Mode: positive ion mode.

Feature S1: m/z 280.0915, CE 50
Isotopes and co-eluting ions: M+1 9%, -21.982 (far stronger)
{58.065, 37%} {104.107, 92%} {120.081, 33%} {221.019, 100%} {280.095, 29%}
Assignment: [M+Na]+ of C8H20NO6P; best candidate, uncertain: Glycero-3-phosphocholine, C[N+](C)(C)CCOP(=O)([O-])OCC(O)CO. Elutes at 616 s.
Peak assignments: 221.019 C5H11NaO6P+ (C3H9N lost); 120.081 C8H10N+; 104.107 C5H14NO+; 58.065 C3H8N+
Ranked candidates for C8H20NO6P [M+Na]+: 0.67 Glycero-3-phosphocholine, C[N+](C)(C)CCOP(=O)([O-])OCC(O)CO; 0.11 beta-glycerylphosphocholine, C[N+](C)(C)CCOP(=O)([O-])OC(CO)CO; 0.22 not listed

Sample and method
Organism or sample type: Homo sapiens (uninfected)
Mass spectrometer: Thermo Orbitrap Exploris 240
Run details: material: red blood cells; treatment: vehicle (DMSO); time: 12 h; health: uninfected; chromatography: HILIC; Atlantis Premier BEH Z-HILIC (100 x 2.1mm, 1.7um)
Project: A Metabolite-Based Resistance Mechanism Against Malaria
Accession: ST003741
